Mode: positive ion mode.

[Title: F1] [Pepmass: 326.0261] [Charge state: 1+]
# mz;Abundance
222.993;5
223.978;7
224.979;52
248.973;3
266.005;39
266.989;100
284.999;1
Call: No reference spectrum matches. Tentative formulas, best first: C12H12N3O4S2+ (95% of fragment height). The first would be C12H11N3O4S2 as [M+H]+. Under C12H12N3O4S2+: fragment formulas: 266.989 C10H7N2O3S2+, 266.005 C10H8N3O2S2+, 224.979 C8H5N2O2S2+, 223.978 C4H6N3O4S2+. Mass differences fit C2H4O2 to 266.005. It comes off at 75.9 min.

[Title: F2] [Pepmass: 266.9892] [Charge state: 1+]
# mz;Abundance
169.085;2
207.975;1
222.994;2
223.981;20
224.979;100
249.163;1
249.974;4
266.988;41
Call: Likely inorganic or metal-containing ion. Estimated probability 0.80. It comes off at 75.0 min.

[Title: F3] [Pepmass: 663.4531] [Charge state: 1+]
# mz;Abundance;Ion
338.377;20;
340.354;4;
350.378;6;
352.394;19;
439.202;14;C26H32O4P+
495.265;100;C30H40O4P+ loss of C12H24
551.328;74;C34H48O4P+ loss of C8H16
607.391;22;C38H56O4P+ loss of C4H8
632.707;5;
644.708;10;
645.715;3;
Call: [M+H]+ of C42H63O4P, probably Tris(2,4-di-tert-butylphenyl)phosphate, CC(C)(C)c1ccc(OP(=O)(Oc2ccc(C(C)(C)C)cc2C(C)(C)C)Oc2ccc(C(C)(C)C)cc2C(C)(C)C)c(C(C)(C)C)c1. Estimated probability 0.78. It comes off at 74.2 min.
Structure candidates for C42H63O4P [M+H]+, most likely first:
- Tris(2,4-di-tert-butylphenyl)phosphate, CC(C)(C)c1ccc(OP(=O)(Oc2ccc(C(C)(C)C)cc2C(C)(C)C)Oc2ccc(C(C)(C)C)cc2C(C)(C)C)c(C(C)(C)C)c1, p=0.78
- tris(3,5-ditert-butylphenyl) phosphate, CC(C)(C)c1cc(OP(=O)(Oc2cc(C(C)(C)C)cc(C(C)(C)C)c2)Oc2cc(C(C)(C)C)cc(C(C)(C)C)c2)cc(C(C)(C)C)c1, p=0.04
- none of these, p=0.18

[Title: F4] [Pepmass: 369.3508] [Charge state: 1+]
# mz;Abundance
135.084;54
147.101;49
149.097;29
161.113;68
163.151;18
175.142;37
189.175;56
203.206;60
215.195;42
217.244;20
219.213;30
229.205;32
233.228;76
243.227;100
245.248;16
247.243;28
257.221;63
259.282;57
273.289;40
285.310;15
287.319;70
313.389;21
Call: The ion is C27H45+. This scan alone may not settle the call. Some main peaks are unassigned, so the spectrum may be mixed. It comes off at 76.0 min.

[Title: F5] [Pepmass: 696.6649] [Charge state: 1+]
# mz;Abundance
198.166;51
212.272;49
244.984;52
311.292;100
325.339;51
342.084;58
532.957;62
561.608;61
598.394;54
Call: Ion formula probably C47H86NO2+. This scan alone may not settle the call. It comes off at 74.4 min.

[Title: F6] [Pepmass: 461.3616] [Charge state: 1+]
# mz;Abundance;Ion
101.873;6;
112.117;6;
149.023;100;C8H5O3+
157.148;6;
240.168;5;
255.119;7;
330.718;5;
457.972;6;
Call: Ion formula probably C29H49O4+. Likely class: Benzene and substituted derivatives. Estimated probability 0.68. It comes off at 75.2 min.
Structure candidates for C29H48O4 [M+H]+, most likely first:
- 1-O-decyl 2-O-undecyl benzene-1,2-dicarboxylate, CCCCCCCCCCCOC(=O)c1ccccc1C(=O)OCCCCCCCCCC, p=0.20
- 1-O-decyl 2-O-(9-methyldecyl) benzene-1,2-dicarboxylate, CCCCCCCCCCOC(=O)c1ccccc1C(=O)OCCCCCCCCC(C)C, p=0.06
- 1-O-hexadecyl 2-O-(3-methylbutyl) benzene-1,2-dicarboxylate, CCCCCCCCCCCCCCCCOC(=O)c1ccccc1C(=O)OCCC(C)C, p=0.04
- 2-O-hexan-3-yl 1-O-pentadecyl benzene-1,2-dicarboxylate, CCCCCCCCCCCCCCCOC(=O)c1ccccc1C(=O)OC(CC)CCC, p=0.04
- 2-O-(8-methylnonyl) 1-O-undecyl benzene-1,2-dicarboxylate, CCCCCCCCCCCOC(=O)c1ccccc1C(=O)OCCCCCCCC(C)C, p=0.03
- none of these, p=0.63

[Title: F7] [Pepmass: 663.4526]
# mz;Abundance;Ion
356.393;2;
439.202;6;C26H32O4P+
495.265;82;C30H40O4P+ loss of C12H24
551.328;100;C34H48O4P+ loss of C8H16
607.390;44;C38H56O4P+ loss of C4H8
645.712;1;
663.455;7;C42H64O4P+ (precursor)
Call: [M+H]+ of C42H63O4P, probably Tris(2,4-di-tert-butylphenyl)phosphate, CC(C)(C)c1ccc(OP(=O)(Oc2ccc(C(C)(C)C)cc2C(C)(C)C)Oc2ccc(C(C)(C)C)cc2C(C)(C)C)c(C(C)(C)C)c1. Estimated probability 0.80. It comes off at 75.3 min.
Structure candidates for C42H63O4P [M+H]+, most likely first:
- Tris(2,4-di-tert-butylphenyl)phosphate, CC(C)(C)c1ccc(OP(=O)(Oc2ccc(C(C)(C)C)cc2C(C)(C)C)Oc2ccc(C(C)(C)C)cc2C(C)(C)C)c(C(C)(C)C)c1, p=0.80
- tris(3,5-ditert-butylphenyl) phosphate, CC(C)(C)c1cc(OP(=O)(Oc2cc(C(C)(C)C)cc(C(C)(C)C)c2)Oc2cc(C(C)(C)C)cc(C(C)(C)C)c2)cc(C(C)(C)C)c1, p=0.04
- none of these, p=0.16

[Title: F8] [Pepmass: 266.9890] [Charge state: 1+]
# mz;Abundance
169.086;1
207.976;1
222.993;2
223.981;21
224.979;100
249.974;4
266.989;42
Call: Likely inorganic or metal-containing ion. Estimated probability 0.80. It comes off at 76.0 min.

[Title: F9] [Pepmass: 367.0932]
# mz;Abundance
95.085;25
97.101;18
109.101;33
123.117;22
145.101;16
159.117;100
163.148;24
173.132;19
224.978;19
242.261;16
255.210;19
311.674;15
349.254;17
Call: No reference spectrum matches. Tentative formulas, best first: C20H19N2OS2+ (67% of fragment height); C18H20ClO6+ (67% of fragment height). By mass alone: 173.132 C13H17+, 163.148 C12H19+, 159.117 C12H15+, 145.101 C11H13+, 123.117 C9H15+, 109.101 C8H13+, 97.101 C7H13+, 95.085 C7H11+. It comes off at 74.0 min.

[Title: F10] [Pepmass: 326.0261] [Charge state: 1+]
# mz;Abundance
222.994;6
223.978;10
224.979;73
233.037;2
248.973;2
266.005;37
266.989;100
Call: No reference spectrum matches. Tentative formulas, best first: C12H12N3O4S2+ (95% of fragment height). The first would be C12H11N3O4S2 as [M+H]+. Under C12H12N3O4S2+: main product ions: 266.989 C10H7N2O3S2+, 266.005 C10H8N3O2S2+, 224.979 C8H5N2O2S2+, 223.978 C4H6N3O4S2+. Mass differences fit C2H4O2 to 266.005. It comes off at 74.9 min.

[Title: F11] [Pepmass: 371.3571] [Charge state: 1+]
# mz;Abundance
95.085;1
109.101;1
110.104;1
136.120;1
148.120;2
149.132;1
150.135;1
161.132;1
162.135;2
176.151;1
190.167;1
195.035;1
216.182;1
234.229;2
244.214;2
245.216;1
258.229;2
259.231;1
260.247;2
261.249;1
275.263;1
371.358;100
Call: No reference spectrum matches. Formula: undetermined. By mass alone: 161.132 C12H17+, 149.132 C11H17+, 109.101 C8H13+, 95.085 C7H11+. It comes off at 74.5 min.

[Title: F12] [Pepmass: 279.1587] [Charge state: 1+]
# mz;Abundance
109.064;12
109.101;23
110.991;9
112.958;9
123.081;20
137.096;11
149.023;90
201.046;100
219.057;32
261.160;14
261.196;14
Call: The ion is C16H23O4+. This scan alone may not settle the call. It comes off at 75.0 min.

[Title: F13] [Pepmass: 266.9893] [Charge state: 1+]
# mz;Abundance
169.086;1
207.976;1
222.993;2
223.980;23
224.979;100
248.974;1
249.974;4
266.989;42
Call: Likely inorganic or metal-containing ion. Estimated probability 0.80. It comes off at 77.0 min.

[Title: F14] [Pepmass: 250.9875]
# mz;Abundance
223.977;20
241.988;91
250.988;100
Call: Likely inorganic or metal-containing ion. Estimated probability 0.80. It comes off at 76.7 min.

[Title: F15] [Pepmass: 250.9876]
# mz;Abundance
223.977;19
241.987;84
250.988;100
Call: Likely inorganic or metal-containing ion. Estimated probability 0.80. It comes off at 77.7 min.

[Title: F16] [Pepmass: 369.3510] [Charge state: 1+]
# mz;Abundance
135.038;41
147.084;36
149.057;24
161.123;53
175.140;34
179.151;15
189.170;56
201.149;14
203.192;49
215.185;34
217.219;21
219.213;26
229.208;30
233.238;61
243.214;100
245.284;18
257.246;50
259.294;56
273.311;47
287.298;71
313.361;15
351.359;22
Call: The ion is C27H45+. This scan alone may not settle the call. Some main peaks are unassigned, so the spectrum may be mixed. It comes off at 75.0 min.

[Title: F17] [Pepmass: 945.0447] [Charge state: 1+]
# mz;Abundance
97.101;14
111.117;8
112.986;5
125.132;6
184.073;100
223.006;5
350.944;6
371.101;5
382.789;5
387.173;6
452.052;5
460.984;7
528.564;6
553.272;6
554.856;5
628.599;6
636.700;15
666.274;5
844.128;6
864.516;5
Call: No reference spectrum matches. Formula: undetermined. By mass alone: 125.132 C9H17+, 111.117 C8H15+, 97.101 C7H13+. It comes off at 75.5 min.

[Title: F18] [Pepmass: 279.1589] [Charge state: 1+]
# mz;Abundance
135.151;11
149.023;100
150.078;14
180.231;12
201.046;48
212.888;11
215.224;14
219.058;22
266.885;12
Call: The ion is C16H23O4+. This scan alone may not settle the call. It comes off at 77.1 min.

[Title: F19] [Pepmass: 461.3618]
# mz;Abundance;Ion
109.898;7;
124.973;6;
149.023;100;C8H5O3+
196.992;6;
207.912;6;
222.977;16;
240.025;7;
293.846;7;
327.058;7;
405.013;7;
Call: Ion formula probably C29H49O4+. Estimated probability 0.71. It comes off at 76.2 min.
Structure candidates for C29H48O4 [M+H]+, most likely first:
- 1-O-decyl 2-O-undecyl benzene-1,2-dicarboxylate, CCCCCCCCCCCOC(=O)c1ccccc1C(=O)OCCCCCCCCCC, p=0.20
- 1-O-decyl 2-O-(9-methyldecyl) benzene-1,2-dicarboxylate, CCCCCCCCCCOC(=O)c1ccccc1C(=O)OCCCCCCCCC(C)C, p=0.06
- 1-O-hexadecyl 2-O-(3-methylbutyl) benzene-1,2-dicarboxylate, CCCCCCCCCCCCCCCCOC(=O)c1ccccc1C(=O)OCCC(C)C, p=0.04
- 2-O-(8-methylnonyl) 1-O-undecyl benzene-1,2-dicarboxylate, CCCCCCCCCCCOC(=O)c1ccccc1C(=O)OCCCCCCCC(C)C, p=0.04
- 2-O-hexan-3-yl 1-O-pentadecyl benzene-1,2-dicarboxylate, CCCCCCCCCCCCCCCOC(=O)c1ccccc1C(=O)OC(CC)CCC, p=0.04
- none of these, p=0.62

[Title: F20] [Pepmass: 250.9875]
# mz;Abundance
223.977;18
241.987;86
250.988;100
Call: Likely inorganic or metal-containing ion. Estimated probability 0.80. It comes off at 75.7 min.

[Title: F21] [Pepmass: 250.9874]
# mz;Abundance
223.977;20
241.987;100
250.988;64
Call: Likely inorganic or metal-containing ion. This scan alone may not settle the call. Estimated probability 0.78. It comes off at 74.7 min.

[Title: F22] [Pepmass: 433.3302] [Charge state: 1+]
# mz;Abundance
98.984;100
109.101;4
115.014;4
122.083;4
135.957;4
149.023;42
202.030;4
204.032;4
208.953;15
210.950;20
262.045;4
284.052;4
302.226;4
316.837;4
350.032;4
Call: Ion formula probably C27H45O4+. Some main peaks are unassigned, so the spectrum may be mixed. It comes off at 77.8 min.

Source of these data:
Organism: Homo sapiens
Mass spectrometer: LTQ Orbitrap Velos
Preparation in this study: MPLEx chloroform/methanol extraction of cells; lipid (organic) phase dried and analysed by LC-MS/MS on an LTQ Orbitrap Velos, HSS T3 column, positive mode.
Treatment: mock infection (no virus)
Material: primary lung fibroblasts
Time: 24 h
Method: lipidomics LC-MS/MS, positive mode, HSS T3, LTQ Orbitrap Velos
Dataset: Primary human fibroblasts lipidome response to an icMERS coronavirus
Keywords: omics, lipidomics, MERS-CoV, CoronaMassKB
